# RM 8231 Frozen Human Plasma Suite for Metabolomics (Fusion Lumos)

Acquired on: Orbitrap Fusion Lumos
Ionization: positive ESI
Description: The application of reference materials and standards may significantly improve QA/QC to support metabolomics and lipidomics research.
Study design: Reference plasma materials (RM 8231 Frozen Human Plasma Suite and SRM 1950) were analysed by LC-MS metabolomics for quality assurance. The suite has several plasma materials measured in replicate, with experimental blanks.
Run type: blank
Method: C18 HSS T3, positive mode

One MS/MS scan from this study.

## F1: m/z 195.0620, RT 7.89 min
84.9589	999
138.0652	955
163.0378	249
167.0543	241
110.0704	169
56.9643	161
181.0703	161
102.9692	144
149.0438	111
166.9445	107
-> Ion formula probably C8H12NaO4+. This ion alone may not settle the call.
